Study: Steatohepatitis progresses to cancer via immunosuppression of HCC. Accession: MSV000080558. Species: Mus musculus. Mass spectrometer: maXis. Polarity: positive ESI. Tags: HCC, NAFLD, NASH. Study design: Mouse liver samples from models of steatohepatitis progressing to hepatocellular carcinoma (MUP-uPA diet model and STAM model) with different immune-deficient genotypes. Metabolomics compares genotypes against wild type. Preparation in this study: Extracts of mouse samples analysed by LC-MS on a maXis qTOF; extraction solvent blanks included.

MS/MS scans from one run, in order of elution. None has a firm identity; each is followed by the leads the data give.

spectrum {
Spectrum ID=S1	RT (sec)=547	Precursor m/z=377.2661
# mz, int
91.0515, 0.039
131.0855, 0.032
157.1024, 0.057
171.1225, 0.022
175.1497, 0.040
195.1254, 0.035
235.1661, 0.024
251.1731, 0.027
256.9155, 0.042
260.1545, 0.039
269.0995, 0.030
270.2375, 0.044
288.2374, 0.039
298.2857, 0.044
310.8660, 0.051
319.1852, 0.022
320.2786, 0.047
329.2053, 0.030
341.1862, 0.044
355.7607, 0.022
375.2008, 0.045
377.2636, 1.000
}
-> Ion formula C21H38NaO4+; adduct and structure open. This ion alone may not settle the call.

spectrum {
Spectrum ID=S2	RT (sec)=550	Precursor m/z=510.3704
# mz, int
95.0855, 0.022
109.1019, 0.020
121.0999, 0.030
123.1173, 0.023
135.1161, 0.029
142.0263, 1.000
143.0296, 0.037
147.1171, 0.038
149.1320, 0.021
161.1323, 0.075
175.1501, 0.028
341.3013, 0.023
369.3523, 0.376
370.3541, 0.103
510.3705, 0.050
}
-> Likely CC(C)CCCC(C)C1CCC2C3CC=C4CC(OP(=O)(O)OCCN)CCC4(C)C3CCC12C or a close isomer (C29H52NO4P, [M+H]+).
Chance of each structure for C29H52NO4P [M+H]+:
0.36 CC(C)CCCC(C)C1CCC2C3CC=C4CC(OP(=O)(O)OCCN)CCC4(C)C3CCC12C
0.64 not listed
Fragment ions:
510.3705 = precursor
161.1323 = C12H17+
142.0263 = C2H9NO4P+

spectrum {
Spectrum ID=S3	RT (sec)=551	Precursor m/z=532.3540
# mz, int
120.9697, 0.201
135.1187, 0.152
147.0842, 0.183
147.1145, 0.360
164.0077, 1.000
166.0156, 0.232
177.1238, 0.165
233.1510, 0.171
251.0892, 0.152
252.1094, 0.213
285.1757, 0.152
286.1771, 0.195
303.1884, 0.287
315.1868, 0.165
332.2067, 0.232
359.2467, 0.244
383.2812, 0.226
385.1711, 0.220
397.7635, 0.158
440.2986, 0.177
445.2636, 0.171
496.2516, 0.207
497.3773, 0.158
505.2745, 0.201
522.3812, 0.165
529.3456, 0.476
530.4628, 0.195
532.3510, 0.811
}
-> Best ion formula, uncertain: C29H52NNaO4P+. This ion alone may not settle the call.

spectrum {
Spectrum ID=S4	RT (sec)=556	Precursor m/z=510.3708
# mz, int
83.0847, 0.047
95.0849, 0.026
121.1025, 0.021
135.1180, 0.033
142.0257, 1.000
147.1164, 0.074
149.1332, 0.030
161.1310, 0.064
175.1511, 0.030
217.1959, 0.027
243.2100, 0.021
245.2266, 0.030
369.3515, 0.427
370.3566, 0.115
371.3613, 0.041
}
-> Likely CC(C)CCCC(C)C1CCC2C3CC=C4CC(OP(=O)(O)OCCN)CCC4(C)C3CCC12C or a close isomer (C29H52NO4P, [M+H]+). Class: Steroids and steroid derivatives.
Chance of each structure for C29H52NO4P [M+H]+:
0.35 CC(C)CCCC(C)C1CCC2C3CC=C4CC(OP(=O)(O)OCCN)CCC4(C)C3CCC12C
0.65 not listed
Fragment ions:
369.3515 = C27H45+ loss of C2H8NO4P
147.1164 = C11H15+
142.0257 = C2H9NO4P+
83.0847 = C6H11+

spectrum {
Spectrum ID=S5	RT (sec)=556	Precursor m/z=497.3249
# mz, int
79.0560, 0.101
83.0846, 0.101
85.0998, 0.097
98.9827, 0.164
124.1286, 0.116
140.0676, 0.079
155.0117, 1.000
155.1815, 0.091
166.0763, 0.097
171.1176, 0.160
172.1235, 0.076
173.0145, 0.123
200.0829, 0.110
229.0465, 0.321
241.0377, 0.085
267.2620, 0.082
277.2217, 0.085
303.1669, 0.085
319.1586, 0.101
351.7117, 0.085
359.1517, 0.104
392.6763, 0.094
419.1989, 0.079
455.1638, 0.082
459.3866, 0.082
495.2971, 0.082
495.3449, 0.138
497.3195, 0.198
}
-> Best ion formula, uncertain: C24H50O8P+. A better scan would help confirm this.

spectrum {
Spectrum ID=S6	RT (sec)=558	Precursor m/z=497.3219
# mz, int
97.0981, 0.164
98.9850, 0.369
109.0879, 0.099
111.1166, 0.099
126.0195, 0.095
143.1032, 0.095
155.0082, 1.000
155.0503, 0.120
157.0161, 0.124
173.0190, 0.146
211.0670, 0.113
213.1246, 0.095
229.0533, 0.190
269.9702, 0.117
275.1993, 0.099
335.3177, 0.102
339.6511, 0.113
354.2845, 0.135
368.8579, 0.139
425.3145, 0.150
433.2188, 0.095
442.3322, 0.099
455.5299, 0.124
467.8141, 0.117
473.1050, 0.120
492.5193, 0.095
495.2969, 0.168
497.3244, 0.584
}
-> Best ion formula, uncertain: C24H50O8P+. A better scan would help confirm this. Some main peaks are unassigned, so the spectrum may be mixed.

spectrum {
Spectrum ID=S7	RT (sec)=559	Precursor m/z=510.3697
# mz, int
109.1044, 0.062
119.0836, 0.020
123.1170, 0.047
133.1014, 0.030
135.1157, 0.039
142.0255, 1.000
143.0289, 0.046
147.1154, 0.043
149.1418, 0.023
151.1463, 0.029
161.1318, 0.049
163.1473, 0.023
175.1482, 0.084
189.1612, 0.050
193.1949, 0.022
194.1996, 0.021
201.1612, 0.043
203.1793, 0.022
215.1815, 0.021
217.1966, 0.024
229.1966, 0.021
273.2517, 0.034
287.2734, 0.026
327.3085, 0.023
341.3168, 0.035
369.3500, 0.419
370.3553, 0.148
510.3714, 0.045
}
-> Likely CC(C)CCCC(C)C1CCC2C3CC=C4CC(OP(=O)(O)OCCN)CCC4(C)C3CCC12C or a close isomer (C29H52NO4P, [M+H]+).
Chance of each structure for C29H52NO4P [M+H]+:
0.35 CC(C)CCCC(C)C1CCC2C3CC=C4CC(OP(=O)(O)OCCN)CCC4(C)C3CCC12C
0.65 not listed
Fragment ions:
510.3714 = precursor
369.3500 = C27H45+ loss of C2H8NO4P
175.1482 = C13H19+
161.1318 = C12H17+
142.0255 = C2H9NO4P+
123.1170 = C9H15+

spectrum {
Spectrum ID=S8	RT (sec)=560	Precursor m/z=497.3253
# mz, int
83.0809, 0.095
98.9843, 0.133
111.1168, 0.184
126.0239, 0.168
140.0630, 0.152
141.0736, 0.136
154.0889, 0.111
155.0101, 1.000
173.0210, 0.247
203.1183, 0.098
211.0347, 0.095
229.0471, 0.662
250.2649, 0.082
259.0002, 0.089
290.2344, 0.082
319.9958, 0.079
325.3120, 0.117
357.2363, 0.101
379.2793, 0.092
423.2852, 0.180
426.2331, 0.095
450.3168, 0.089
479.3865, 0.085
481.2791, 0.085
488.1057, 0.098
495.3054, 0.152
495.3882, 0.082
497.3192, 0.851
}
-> By mass alone: 111.1168 C8H15+.

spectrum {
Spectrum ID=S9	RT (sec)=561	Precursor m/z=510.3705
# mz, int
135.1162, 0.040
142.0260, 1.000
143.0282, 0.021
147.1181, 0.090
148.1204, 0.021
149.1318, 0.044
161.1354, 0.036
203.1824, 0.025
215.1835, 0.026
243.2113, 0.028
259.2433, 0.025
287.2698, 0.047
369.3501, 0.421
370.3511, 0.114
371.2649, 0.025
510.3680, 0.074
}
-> Tentatively CC(C)CCCC(C)C1CCC2C3CC=C4CC(OP(=O)(O)OCCN)CCC4(C)C3CCC12C or a related isomer (C29H52NO4P, [M+H]+). A better scan would help confirm this.
Chance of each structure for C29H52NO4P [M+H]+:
0.35 CC(C)CCCC(C)C1CCC2C3CC=C4CC(OP(=O)(O)OCCN)CCC4(C)C3CCC12C
0.65 not listed
Fragment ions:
510.3680 = precursor
369.3501 = C27H45+ loss of C2H8NO4P
149.1318 = C11H17+
142.0260 = C2H9NO4P+

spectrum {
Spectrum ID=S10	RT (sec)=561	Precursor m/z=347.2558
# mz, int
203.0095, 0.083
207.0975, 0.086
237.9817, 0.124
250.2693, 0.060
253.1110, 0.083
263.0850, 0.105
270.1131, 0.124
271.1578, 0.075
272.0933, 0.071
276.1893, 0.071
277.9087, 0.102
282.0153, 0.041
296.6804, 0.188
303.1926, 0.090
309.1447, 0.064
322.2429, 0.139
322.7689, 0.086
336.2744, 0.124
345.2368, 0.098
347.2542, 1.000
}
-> Ion formula C20H36NaO3+; adduct and structure open. This ion alone may not settle the call.

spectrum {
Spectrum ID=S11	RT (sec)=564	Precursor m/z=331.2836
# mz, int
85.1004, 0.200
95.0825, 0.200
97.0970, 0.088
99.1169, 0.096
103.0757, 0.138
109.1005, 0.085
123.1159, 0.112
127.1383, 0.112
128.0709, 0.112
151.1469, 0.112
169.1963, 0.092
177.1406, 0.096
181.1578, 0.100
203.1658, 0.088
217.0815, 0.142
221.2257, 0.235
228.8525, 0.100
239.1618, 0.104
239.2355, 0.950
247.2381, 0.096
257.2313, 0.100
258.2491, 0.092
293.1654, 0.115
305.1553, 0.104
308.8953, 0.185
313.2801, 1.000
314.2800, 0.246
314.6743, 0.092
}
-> Ion formula C19H39O4+; adduct and structure open.

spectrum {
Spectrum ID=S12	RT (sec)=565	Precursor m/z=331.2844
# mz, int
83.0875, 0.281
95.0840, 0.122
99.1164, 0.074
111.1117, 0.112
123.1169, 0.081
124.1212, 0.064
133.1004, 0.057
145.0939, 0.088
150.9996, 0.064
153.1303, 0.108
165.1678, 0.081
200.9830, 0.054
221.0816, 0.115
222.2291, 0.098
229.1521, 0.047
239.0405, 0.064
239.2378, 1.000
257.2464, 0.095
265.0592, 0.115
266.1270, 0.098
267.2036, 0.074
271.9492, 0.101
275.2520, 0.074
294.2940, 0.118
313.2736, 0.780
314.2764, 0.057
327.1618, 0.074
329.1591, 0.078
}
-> Ion formula C19H39O4+; adduct and structure open.

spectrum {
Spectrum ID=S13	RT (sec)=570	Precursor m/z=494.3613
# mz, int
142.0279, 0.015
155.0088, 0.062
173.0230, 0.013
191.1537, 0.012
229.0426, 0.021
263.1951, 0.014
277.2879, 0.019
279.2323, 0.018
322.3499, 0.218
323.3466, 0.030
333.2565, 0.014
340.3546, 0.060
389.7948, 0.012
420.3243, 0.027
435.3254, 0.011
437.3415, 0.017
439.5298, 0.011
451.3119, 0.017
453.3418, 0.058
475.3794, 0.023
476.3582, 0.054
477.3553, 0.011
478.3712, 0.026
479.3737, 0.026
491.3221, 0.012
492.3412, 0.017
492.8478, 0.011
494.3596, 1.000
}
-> Best ion formula, uncertain: C25H53NO6P+.

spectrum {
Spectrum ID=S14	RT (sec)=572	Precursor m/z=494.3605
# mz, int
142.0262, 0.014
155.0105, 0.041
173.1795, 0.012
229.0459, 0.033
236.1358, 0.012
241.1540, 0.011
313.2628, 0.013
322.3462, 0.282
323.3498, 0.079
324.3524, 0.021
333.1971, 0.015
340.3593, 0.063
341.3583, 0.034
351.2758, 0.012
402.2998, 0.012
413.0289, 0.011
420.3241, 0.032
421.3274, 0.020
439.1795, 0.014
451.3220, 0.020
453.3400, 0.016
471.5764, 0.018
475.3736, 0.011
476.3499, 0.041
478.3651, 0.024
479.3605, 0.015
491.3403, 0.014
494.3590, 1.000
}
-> Tentatively the lipid LPE O-20:1 (C25H52NO6P, [M+H]+). A better scan would help confirm this.
Fragment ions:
494.3590 = precursor
476.3499 = C25H51NO5P+ loss of H2O
322.3462 = C22H44N+ loss of C3H9O6P
155.0105 = C3H8O5P+
142.0262 = C2H9NO4P+

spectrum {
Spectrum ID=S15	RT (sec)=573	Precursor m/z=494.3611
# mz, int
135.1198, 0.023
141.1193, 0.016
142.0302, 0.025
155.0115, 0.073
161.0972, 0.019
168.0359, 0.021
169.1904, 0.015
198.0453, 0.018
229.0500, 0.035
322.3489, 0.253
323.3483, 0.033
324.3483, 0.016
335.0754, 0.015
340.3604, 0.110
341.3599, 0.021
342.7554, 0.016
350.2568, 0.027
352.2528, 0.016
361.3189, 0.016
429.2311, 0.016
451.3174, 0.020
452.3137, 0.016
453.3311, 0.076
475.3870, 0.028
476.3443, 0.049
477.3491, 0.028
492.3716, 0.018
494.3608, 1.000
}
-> Best ion formula, uncertain: C25H53NO6P+.
